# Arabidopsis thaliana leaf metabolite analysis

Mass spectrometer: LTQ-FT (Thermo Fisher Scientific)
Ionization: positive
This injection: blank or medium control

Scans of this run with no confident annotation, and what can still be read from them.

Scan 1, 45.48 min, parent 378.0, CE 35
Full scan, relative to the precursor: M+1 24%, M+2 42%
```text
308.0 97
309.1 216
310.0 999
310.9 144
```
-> Reads as inorganic or metal-containing ion.

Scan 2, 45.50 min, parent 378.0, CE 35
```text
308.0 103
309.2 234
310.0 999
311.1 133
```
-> Reads as inorganic or metal-containing ion. A better scan would help confirm this.

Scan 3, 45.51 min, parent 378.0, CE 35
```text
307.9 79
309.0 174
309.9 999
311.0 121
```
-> Reads as inorganic or metal-containing ion.

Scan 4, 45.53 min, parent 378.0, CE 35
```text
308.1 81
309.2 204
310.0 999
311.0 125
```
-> Reads as inorganic or metal-containing ion. A better scan would help confirm this.

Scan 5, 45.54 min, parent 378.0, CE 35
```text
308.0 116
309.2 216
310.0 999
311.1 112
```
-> Reads as inorganic or metal-containing ion. A better scan would help confirm this.

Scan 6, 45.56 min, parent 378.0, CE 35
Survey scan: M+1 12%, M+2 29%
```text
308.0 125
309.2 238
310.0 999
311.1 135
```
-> Reads as inorganic or metal-containing ion. A better scan would help confirm this.

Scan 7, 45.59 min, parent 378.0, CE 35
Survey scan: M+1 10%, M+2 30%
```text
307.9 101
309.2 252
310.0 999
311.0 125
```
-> Reads as inorganic or metal-containing ion. A better scan would help confirm this.

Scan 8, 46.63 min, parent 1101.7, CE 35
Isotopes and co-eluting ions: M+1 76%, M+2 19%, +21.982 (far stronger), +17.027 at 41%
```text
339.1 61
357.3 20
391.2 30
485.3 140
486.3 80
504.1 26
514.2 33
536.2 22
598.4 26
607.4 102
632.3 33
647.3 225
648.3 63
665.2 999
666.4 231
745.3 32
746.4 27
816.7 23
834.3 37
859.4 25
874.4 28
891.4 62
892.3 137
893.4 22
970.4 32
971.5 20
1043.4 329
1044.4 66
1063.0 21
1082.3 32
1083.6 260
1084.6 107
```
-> [M+H]+ of C60H92N8O11; a weak lead is Aureobasidin A, CCC(C)C1NC(=O)C2CCCN2C(=O)C(Cc2ccccc2)N(C)C(=O)C(Cc2ccccc2)NC(=O)C(C(C)C)N(C)C(=O)C(C(C)CC)OC(=O)C(C(C)(C)O)N(C)C(=O)C(CC(C)C)NC(=O)C(C(C)C)N(C)C1=O or something close to it.

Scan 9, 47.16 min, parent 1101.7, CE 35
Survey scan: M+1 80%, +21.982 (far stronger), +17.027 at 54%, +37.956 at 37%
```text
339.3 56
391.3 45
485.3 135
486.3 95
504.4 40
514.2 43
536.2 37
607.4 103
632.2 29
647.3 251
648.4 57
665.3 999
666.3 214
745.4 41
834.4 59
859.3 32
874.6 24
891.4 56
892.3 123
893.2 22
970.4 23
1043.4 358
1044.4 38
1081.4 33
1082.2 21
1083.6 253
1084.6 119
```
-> [M+H]+ of C60H92N8O11; a weak lead is Aureobasidin A, CCC(C)C1NC(=O)C2CCCN2C(=O)C(Cc2ccccc2)N(C)C(=O)C(Cc2ccccc2)NC(=O)C(C(C)C)N(C)C(=O)C(C(C)CC)OC(=O)C(C(C)(C)O)N(C)C(=O)C(CC(C)C)NC(=O)C(C(C)C)N(C)C1=O or something close to it. A better scan would help confirm this.
Ranked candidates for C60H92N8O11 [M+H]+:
- 52% Aureobasidin A, CCC(C)C1NC(=O)C2CCCN2C(=O)C(Cc2ccccc2)N(C)C(=O)C(Cc2ccccc2)NC(=O)C(C(C)C)N(C)C(=O)C(C(C)CC)OC(=O)C(C(C)(C)O)N(C)C(=O)C(CC(C)C)NC(=O)C(C(C)C)N(C)C1=O
- 3% CCC(C)C1OC(=O)C(C(C)(C)O)N(C)C(=O)C(CC(C)C)NC(=O)C(C(C)C)N(C)C(=O)C(CC(C)C)NC(=O)C2CCCN2C(=O)C(Cc2ccccc2)N(C)C(=O)C(Cc2ccccc2)NC(=O)C(C(C)C)N(C)C1=O
- 45% none of these

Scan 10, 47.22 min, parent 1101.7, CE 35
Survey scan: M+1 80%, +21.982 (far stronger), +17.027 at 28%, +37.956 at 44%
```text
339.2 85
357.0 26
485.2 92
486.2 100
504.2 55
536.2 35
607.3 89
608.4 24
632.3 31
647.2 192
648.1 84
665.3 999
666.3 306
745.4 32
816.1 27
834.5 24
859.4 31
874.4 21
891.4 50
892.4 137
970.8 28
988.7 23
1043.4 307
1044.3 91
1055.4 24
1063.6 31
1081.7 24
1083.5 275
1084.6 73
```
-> [M+H]+ of C60H92N8O11; a weak lead is Aureobasidin A, CCC(C)C1NC(=O)C2CCCN2C(=O)C(Cc2ccccc2)N(C)C(=O)C(Cc2ccccc2)NC(=O)C(C(C)C)N(C)C(=O)C(C(C)CC)OC(=O)C(C(C)(C)O)N(C)C(=O)C(CC(C)C)NC(=O)C(C(C)C)N(C)C1=O or something close to it. A better scan would help confirm this.
Ranked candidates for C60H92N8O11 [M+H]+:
- 52% Aureobasidin A, CCC(C)C1NC(=O)C2CCCN2C(=O)C(Cc2ccccc2)N(C)C(=O)C(Cc2ccccc2)NC(=O)C(C(C)C)N(C)C(=O)C(C(C)CC)OC(=O)C(C(C)(C)O)N(C)C(=O)C(CC(C)C)NC(=O)C(C(C)C)N(C)C1=O
- 3% CCC(C)C1OC(=O)C(C(C)(C)O)N(C)C(=O)C(CC(C)C)NC(=O)C(C(C)C)N(C)C(=O)C(CC(C)C)NC(=O)C2CCCN2C(=O)C(Cc2ccccc2)N(C)C(=O)C(Cc2ccccc2)NC(=O)C(C(C)C)N(C)C1=O
- 45% none of these

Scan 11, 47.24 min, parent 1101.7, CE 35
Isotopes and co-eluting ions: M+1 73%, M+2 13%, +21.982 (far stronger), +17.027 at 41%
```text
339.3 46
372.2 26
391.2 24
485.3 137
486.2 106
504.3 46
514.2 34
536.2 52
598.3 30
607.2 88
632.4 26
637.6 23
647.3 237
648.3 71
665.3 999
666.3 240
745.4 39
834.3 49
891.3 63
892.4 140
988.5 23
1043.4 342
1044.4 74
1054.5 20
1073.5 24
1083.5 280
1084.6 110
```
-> [M+H]+ of C60H92N8O11; a weak lead is Aureobasidin A, CCC(C)C1NC(=O)C2CCCN2C(=O)C(Cc2ccccc2)N(C)C(=O)C(Cc2ccccc2)NC(=O)C(C(C)C)N(C)C(=O)C(C(C)CC)OC(=O)C(C(C)(C)O)N(C)C(=O)C(CC(C)C)NC(=O)C(C(C)C)N(C)C1=O or something close to it. A better scan would help confirm this.
Ranked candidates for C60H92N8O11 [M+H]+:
- 52% Aureobasidin A, CCC(C)C1NC(=O)C2CCCN2C(=O)C(Cc2ccccc2)N(C)C(=O)C(Cc2ccccc2)NC(=O)C(C(C)C)N(C)C(=O)C(C(C)CC)OC(=O)C(C(C)(C)O)N(C)C(=O)C(CC(C)C)NC(=O)C(C(C)C)N(C)C1=O
- 3% CCC(C)C1OC(=O)C(C(C)(C)O)N(C)C(=O)C(CC(C)C)NC(=O)C(C(C)C)N(C)C(=O)C(CC(C)C)NC(=O)C2CCCN2C(=O)C(Cc2ccccc2)N(C)C(=O)C(Cc2ccccc2)NC(=O)C(C(C)C)N(C)C1=O
- 45% none of these

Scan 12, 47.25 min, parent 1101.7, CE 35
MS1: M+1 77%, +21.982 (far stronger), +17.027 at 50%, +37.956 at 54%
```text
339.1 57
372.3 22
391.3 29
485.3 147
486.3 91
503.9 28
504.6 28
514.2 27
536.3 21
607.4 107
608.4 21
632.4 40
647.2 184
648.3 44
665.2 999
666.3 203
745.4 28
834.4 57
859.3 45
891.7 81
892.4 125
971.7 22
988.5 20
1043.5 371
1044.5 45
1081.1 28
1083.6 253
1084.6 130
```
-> [M+H]+ of C60H92N8O11; a weak lead is Aureobasidin A, CCC(C)C1NC(=O)C2CCCN2C(=O)C(Cc2ccccc2)N(C)C(=O)C(Cc2ccccc2)NC(=O)C(C(C)C)N(C)C(=O)C(C(C)CC)OC(=O)C(C(C)(C)O)N(C)C(=O)C(CC(C)C)NC(=O)C(C(C)C)N(C)C1=O or something close to it.
Ranked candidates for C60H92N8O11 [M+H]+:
- 56% Aureobasidin A, CCC(C)C1NC(=O)C2CCCN2C(=O)C(Cc2ccccc2)N(C)C(=O)C(Cc2ccccc2)NC(=O)C(C(C)C)N(C)C(=O)C(C(C)CC)OC(=O)C(C(C)(C)O)N(C)C(=O)C(CC(C)C)NC(=O)C(C(C)C)N(C)C1=O
- 44% none of these

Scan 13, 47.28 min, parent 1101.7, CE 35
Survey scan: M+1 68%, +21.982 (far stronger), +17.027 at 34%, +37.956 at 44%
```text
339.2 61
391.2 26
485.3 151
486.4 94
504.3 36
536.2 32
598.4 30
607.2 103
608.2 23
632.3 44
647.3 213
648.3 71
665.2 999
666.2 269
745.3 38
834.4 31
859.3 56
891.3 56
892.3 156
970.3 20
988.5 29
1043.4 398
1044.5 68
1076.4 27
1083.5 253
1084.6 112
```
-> [M+H]+ of C60H92N8O11; a weak lead is Aureobasidin A, CCC(C)C1NC(=O)C2CCCN2C(=O)C(Cc2ccccc2)N(C)C(=O)C(Cc2ccccc2)NC(=O)C(C(C)C)N(C)C(=O)C(C(C)CC)OC(=O)C(C(C)(C)O)N(C)C(=O)C(CC(C)C)NC(=O)C(C(C)C)N(C)C1=O or something close to it. A better scan would help confirm this.
Ranked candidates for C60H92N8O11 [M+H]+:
- 52% Aureobasidin A, CCC(C)C1NC(=O)C2CCCN2C(=O)C(Cc2ccccc2)N(C)C(=O)C(Cc2ccccc2)NC(=O)C(C(C)C)N(C)C(=O)C(C(C)CC)OC(=O)C(C(C)(C)O)N(C)C(=O)C(CC(C)C)NC(=O)C(C(C)C)N(C)C1=O
- 3% CCC(C)C1OC(=O)C(C(C)(C)O)N(C)C(=O)C(CC(C)C)NC(=O)C(C(C)C)N(C)C(=O)C(CC(C)C)NC(=O)C2CCCN2C(=O)C(Cc2ccccc2)N(C)C(=O)C(Cc2ccccc2)NC(=O)C(C(C)C)N(C)C1=O
- 45% none of these

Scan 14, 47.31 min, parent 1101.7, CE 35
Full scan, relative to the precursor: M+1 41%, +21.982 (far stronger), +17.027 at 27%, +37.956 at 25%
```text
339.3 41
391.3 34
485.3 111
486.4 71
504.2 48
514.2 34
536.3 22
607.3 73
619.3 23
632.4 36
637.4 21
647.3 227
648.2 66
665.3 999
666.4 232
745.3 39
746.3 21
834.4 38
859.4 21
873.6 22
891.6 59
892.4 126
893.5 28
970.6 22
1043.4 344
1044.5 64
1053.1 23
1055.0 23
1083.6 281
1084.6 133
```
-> [M+H]+ of C60H92N8O11; a weak lead is Aureobasidin A, CCC(C)C1NC(=O)C2CCCN2C(=O)C(Cc2ccccc2)N(C)C(=O)C(Cc2ccccc2)NC(=O)C(C(C)C)N(C)C(=O)C(C(C)CC)OC(=O)C(C(C)(C)O)N(C)C(=O)C(CC(C)C)NC(=O)C(C(C)C)N(C)C1=O or something close to it.
Ranked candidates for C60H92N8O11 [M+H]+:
- 56% Aureobasidin A, CCC(C)C1NC(=O)C2CCCN2C(=O)C(Cc2ccccc2)N(C)C(=O)C(Cc2ccccc2)NC(=O)C(C(C)C)N(C)C(=O)C(C(C)CC)OC(=O)C(C(C)(C)O)N(C)C(=O)C(CC(C)C)NC(=O)C(C(C)C)N(C)C1=O
- 4% CCC(C)C1OC(=O)C(C(C)(C)O)N(C)C(=O)C(CC(C)C)NC(=O)C(C(C)C)N(C)C(=O)C(CC(C)C)NC(=O)C2CCCN2C(=O)C(Cc2ccccc2)N(C)C(=O)C(Cc2ccccc2)NC(=O)C(C(C)C)N(C)C1=O
- 40% none of these

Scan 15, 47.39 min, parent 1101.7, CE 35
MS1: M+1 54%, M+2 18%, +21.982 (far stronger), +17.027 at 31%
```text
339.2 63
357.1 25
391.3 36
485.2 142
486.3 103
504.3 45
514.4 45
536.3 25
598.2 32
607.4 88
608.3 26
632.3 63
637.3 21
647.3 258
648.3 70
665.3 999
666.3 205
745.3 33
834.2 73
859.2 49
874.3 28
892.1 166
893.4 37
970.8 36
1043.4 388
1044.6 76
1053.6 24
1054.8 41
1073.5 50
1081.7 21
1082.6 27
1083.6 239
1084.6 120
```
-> [M+H]+ of C60H92N8O11; a weak lead is Aureobasidin A, CCC(C)C1NC(=O)C2CCCN2C(=O)C(Cc2ccccc2)N(C)C(=O)C(Cc2ccccc2)NC(=O)C(C(C)C)N(C)C(=O)C(C(C)CC)OC(=O)C(C(C)(C)O)N(C)C(=O)C(CC(C)C)NC(=O)C(C(C)C)N(C)C1=O or something close to it. A better scan would help confirm this.
Ranked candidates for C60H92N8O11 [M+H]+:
- 52% Aureobasidin A, CCC(C)C1NC(=O)C2CCCN2C(=O)C(Cc2ccccc2)N(C)C(=O)C(Cc2ccccc2)NC(=O)C(C(C)C)N(C)C(=O)C(C(C)CC)OC(=O)C(C(C)(C)O)N(C)C(=O)C(CC(C)C)NC(=O)C(C(C)C)N(C)C1=O
- 3% CCC(C)C1OC(=O)C(C(C)(C)O)N(C)C(=O)C(CC(C)C)NC(=O)C(C(C)C)N(C)C(=O)C(CC(C)C)NC(=O)C2CCCN2C(=O)C(Cc2ccccc2)N(C)C(=O)C(Cc2ccccc2)NC(=O)C(C(C)C)N(C)C1=O
- 45% none of these

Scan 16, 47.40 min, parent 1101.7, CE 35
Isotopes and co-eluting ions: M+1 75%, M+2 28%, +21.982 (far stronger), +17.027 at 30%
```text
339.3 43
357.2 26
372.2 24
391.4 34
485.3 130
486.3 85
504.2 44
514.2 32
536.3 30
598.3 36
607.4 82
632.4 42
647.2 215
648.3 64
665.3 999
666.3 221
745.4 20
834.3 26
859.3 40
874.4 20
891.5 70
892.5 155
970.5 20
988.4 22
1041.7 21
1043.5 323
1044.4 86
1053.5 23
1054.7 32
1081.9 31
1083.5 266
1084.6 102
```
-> [M+H]+ of C60H92N8O11; a weak lead is Aureobasidin A, CCC(C)C1NC(=O)C2CCCN2C(=O)C(Cc2ccccc2)N(C)C(=O)C(Cc2ccccc2)NC(=O)C(C(C)C)N(C)C(=O)C(C(C)CC)OC(=O)C(C(C)(C)O)N(C)C(=O)C(CC(C)C)NC(=O)C(C(C)C)N(C)C1=O or something close to it. A better scan would help confirm this.
Ranked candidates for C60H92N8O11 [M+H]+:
- 52% Aureobasidin A, CCC(C)C1NC(=O)C2CCCN2C(=O)C(Cc2ccccc2)N(C)C(=O)C(Cc2ccccc2)NC(=O)C(C(C)C)N(C)C(=O)C(C(C)CC)OC(=O)C(C(C)(C)O)N(C)C(=O)C(CC(C)C)NC(=O)C(C(C)C)N(C)C1=O
- 3% CCC(C)C1OC(=O)C(C(C)(C)O)N(C)C(=O)C(CC(C)C)NC(=O)C(C(C)C)N(C)C(=O)C(CC(C)C)NC(=O)C2CCCN2C(=O)C(Cc2ccccc2)N(C)C(=O)C(Cc2ccccc2)NC(=O)C(C(C)C)N(C)C1=O
- 45% none of these
